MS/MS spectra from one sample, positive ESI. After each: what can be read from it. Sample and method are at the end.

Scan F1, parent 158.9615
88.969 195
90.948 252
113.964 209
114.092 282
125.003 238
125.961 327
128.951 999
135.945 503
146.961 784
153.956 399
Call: Likely inorganic or metal-containing ion. RT = 108 s

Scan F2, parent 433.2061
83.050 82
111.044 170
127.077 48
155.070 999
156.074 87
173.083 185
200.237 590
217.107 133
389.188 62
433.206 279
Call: [2M+H]+ of C10H16O5; best candidate, uncertain: Lactone G (AA-DEG), O=C1CCCCC(=O)OCCOCCO1. Another ion of the same compound would help confirm this. RT = 108 s

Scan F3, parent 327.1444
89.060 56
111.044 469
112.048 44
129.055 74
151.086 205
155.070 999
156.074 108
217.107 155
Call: Fragments: 155.070 C8H11O3+, 111.044 C6H7O2+. Ion formula probably C16H23O7+. RT = 109 s

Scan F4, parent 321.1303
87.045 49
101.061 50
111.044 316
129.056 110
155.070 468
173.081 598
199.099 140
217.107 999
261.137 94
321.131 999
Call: Fragments with one fitting formula: 111.044 C6H7O2+. Candidate ion formulas, none certain: C12H26KO7+, score 0.10. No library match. RT = 110 s

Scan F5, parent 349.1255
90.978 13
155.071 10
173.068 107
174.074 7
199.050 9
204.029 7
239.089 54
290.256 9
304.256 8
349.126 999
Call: Fragments with one fitting formula: 155.071 C8H11O3+. No confident formula. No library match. RT = 111 s

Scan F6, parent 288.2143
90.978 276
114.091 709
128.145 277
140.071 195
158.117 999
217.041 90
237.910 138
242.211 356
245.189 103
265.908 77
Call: No confident formula. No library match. RT = 112 s

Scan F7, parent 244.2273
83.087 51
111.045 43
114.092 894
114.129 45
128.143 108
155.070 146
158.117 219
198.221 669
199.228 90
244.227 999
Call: Losses from the precursor: CH2O2 to 198.221. C14H30NO2+; most likely C14H29NO2 as [M+H]+. No structure assigned. This scan alone may not settle the call. RT = 113 s

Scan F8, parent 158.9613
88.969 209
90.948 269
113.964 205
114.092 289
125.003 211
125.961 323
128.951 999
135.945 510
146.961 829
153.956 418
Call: Likely inorganic or metal-containing ion. RT = 114 s

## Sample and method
Instrument: Q Exactive
Study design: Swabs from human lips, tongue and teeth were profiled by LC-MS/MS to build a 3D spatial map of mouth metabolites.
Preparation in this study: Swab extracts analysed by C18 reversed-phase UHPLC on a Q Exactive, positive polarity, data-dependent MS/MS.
Method: C18 RP-UHPLC, Q Exactive, positive mode
Run type: standard
Data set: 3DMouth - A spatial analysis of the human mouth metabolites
Keywords: Human, Swab, Mouth, Teeth
